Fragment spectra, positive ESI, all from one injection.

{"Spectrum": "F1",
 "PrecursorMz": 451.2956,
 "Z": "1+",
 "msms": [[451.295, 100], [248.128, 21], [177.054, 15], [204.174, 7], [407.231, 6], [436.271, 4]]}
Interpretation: Ion formula probably C28H39N2O3+. Confidence 0.65. Retention 6.1 min.
Peak formulas, by exact mass: 451.295: precursor | 436.271: C27H36N2O3+• | 407.231: C25H31N2O3+ (C3H8 lost) | 248.128: C14H18NO3+ | 204.174: C14H22N+

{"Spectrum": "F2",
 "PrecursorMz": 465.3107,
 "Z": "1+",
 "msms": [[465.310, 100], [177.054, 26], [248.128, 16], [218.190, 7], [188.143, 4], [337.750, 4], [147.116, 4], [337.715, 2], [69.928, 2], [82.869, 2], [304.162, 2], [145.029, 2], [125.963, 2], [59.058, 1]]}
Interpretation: Ion formula probably C29H41N2O3+. Confidence 0.80. Retention 6.1 min.
Peak formulas, by exact mass: 465.310: precursor | 248.128: C14H18NO3+ | 218.190: C15H24N+ | 188.143: C13H18N+ | 147.116: C11H15+ | 145.029: C9H5O2+

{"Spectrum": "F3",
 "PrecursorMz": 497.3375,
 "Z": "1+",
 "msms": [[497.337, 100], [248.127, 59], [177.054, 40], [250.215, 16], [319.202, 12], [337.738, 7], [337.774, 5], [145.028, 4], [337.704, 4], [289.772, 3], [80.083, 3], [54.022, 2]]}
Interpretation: Ion formula probably C30H45N2O4+. Confidence 0.84. Retention 6.2 min.
Peak formulas, by exact mass: 497.337: precursor | 319.202: C18H27N2O3+ | 250.215: C16H28NO+ | 248.127: C14H18NO3+ | 145.028: C9H5O2+

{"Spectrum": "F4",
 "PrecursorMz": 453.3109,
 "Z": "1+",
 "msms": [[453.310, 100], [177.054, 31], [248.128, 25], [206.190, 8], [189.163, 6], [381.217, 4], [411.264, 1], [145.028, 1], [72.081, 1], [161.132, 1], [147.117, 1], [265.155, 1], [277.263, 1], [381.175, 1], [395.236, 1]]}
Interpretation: Ion formula probably C28H41N2O3+. This ion alone may not settle the call. Confidence 0.89. Retention 6.0 min.
Peak formulas, by exact mass: 453.310: precursor | 411.264: C25H35N2O3+ (C3H6 lost) | 381.217: C23H29N2O3+ (C5H12 lost) | 248.128: C14H18NO3+ | 206.190: C14H24N+ | 189.163: C14H21+ | 145.028: C9H5O2+

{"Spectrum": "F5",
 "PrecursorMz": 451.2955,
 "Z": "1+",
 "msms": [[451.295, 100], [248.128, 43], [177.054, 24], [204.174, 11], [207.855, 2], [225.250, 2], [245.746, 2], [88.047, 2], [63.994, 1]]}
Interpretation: Ion formula probably C28H39N2O3+. Confidence 0.65. Retention 6.2 min.
Peak formulas, by exact mass: 451.295: precursor | 248.128: C14H18NO3+ | 204.174: C14H22N+

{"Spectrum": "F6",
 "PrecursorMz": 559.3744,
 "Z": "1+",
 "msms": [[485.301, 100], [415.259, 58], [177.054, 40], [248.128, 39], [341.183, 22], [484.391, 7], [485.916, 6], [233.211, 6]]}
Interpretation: Formula candidates: C32H51N2O6+, score 0.39. Retention 6.2 min.

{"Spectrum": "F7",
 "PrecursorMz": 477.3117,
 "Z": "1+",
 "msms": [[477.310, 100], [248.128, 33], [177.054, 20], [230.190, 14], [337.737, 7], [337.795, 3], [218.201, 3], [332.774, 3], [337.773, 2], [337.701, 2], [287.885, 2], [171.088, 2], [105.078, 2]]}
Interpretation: Ion formula probably C30H41N2O3+. Confidence 0.73. Retention 6.2 min.
Peak formulas, by exact mass: 477.310: precursor | 248.128: C14H18NO3+ | 230.190: C16H24N+

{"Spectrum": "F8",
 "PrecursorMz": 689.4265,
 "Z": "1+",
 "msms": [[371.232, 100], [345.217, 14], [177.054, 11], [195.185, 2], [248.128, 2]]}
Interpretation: Formula candidates: C40H57N4O6+, score 0.15. Retention 6.1 min.

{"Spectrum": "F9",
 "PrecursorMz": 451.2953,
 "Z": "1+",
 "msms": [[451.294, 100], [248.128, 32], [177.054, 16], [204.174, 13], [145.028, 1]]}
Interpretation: Ion formula probably C28H39N2O3+. Confidence 0.65. Retention 6.1 min.
Peak formulas, by exact mass: 451.294: precursor | 248.128: C14H18NO3+ | 204.174: C14H22N+

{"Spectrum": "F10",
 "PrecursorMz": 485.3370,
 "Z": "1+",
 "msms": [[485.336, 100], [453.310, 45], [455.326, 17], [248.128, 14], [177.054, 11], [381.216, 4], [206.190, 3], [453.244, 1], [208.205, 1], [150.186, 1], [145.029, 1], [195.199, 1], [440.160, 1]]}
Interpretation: Ion formula probably C29H45N2O4+. Confidence 0.80. Retention 6.0 min.
Peak formulas, by exact mass: 485.336: precursor | 455.326: C28H43N2O3+ (CH2O lost) | 453.310: C28H41N2O3+ (CH4O lost) | 248.128: C14H18NO3+ | 206.190: C14H24N+

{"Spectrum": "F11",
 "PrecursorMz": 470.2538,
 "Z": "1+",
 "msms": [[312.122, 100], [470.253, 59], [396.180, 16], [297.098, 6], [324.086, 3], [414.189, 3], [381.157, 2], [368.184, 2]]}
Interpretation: Ion formula probably C27H36NO6+. Confidence 0.58. Retention 6.1 min.
Peak formulas, by exact mass: 470.253: precursor | 396.180: C23H26NO5+ (C4H10O lost) | 312.122: C18H18NO4+

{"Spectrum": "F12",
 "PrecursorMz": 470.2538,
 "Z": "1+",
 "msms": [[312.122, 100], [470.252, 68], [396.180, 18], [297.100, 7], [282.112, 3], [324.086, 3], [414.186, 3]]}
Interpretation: Ion formula probably C27H36NO6+. Confidence 0.58. Retention 6.1 min.
Peak formulas, by exact mass: 470.252: precursor | 396.180: C23H26NO5+ (C4H10O lost) | 312.122: C18H18NO4+

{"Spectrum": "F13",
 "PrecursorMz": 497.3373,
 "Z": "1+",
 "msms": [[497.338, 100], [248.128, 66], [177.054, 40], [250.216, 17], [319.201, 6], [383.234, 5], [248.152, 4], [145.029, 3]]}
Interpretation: Ion formula probably C30H45N2O4+. Confidence 0.84. Retention 6.2 min.
Peak formulas, by exact mass: 497.338: precursor | 383.234: C23H31N2O3+ | 319.201: C18H27N2O3+ | 250.216: C16H28NO+ | 248.128: C14H18NO3+

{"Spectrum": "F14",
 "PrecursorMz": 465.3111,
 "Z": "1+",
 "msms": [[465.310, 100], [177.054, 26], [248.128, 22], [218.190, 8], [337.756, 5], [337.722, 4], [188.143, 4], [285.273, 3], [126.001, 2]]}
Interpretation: Ion formula probably C29H41N2O3+. Confidence 0.80. Retention 6.1 min.
Peak formulas, by exact mass: 465.310: precursor | 248.128: C14H18NO3+ | 218.190: C15H24N+ | 188.143: C13H18N+

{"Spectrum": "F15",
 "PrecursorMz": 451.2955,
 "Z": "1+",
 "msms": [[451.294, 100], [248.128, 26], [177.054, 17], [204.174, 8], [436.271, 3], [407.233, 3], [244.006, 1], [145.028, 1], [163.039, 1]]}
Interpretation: Ion formula probably C28H39N2O3+. Confidence 0.65. Retention 6.2 min.
Peak formulas, by exact mass: 451.294: precursor | 436.271: C27H36N2O3+• | 407.233: C25H31N2O3+ (C3H8 lost) | 248.128: C14H18NO3+ | 204.174: C14H22N+

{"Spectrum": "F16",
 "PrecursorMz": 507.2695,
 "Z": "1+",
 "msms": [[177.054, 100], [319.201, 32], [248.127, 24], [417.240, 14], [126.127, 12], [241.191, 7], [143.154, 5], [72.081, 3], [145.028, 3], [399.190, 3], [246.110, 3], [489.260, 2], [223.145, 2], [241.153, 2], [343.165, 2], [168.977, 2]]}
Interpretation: Tentatively the lipid LPG 18:3 (C24H43O9P, [M+H]+). This scan alone may not settle the call. Confidence 0.66. Retention 6.1 min.
Peak formulas, by exact mass: 417.240: C21H38O6P+ (C3H6O3 lost)

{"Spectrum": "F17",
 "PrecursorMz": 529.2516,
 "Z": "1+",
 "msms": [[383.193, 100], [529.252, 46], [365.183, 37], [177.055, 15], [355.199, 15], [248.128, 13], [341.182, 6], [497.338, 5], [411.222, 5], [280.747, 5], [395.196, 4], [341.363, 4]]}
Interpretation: Ion formula probably C24H43NaO9P+. This ion alone may not settle the call. Retention 6.1 min.

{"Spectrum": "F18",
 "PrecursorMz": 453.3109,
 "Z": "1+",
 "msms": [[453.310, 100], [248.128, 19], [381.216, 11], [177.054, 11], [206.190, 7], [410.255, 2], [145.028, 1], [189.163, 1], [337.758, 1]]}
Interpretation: Ion formula probably C28H41N2O3+. This ion alone may not settle the call. Confidence 0.89. Retention 6.1 min.
Peak formulas, by exact mass: 453.310: precursor | 381.216: C23H29N2O3+ (C5H12 lost) | 248.128: C14H18NO3+ | 206.190: C14H24N+

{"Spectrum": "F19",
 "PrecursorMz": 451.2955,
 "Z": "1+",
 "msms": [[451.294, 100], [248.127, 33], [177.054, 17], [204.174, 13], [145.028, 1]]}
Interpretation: Ion formula probably C28H39N2O3+. Confidence 0.65. Retention 6.1 min.
Peak formulas, by exact mass: 451.294: precursor | 248.127: C14H18NO3+ | 204.174: C14H22N+

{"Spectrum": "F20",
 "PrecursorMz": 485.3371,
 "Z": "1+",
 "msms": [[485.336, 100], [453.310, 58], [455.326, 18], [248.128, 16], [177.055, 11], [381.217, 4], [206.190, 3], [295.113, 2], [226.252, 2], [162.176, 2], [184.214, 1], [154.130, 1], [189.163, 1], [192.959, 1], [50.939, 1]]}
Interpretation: Ion formula probably C29H45N2O4+. Confidence 0.80. Retention 6.0 min.
Peak formulas, by exact mass: 485.336: precursor | 455.326: C28H43N2O3+ (CH2O lost) | 453.310: C28H41N2O3+ (CH4O lost) | 248.128: C14H18NO3+ | 206.190: C14H24N+

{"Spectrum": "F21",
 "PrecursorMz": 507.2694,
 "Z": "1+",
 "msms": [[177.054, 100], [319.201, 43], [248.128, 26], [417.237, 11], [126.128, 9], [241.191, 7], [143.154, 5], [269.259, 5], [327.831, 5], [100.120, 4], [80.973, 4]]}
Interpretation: Formula candidates: C26H39N2O8+, score 0.69. Under C26H39N2O8+: fragments: 417.237 C23H33N2O5+, 319.201 C18H27N2O3+, 269.259 C16H33N2O+, 248.128 C14H18NO3+, 241.191 C13H25N2O2+, 143.154 C8H19N2+, 126.128 C8H16N+. Retention 6.1 min.

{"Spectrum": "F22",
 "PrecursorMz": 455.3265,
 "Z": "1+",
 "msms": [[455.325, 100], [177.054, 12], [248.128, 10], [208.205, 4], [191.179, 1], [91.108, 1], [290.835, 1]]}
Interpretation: Ion formula probably C28H43N2O3+. Confidence 0.73. Retention 6.1 min.
Peak formulas, by exact mass: 455.325: precursor | 248.128: C14H18NO3+ | 208.205: C14H26N+ | 191.179: C14H23+

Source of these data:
Species: Nandina domestica
MS platform: Orbitrap Fusion
Material: stem
Setting: botanical garden, adult live plants
Project: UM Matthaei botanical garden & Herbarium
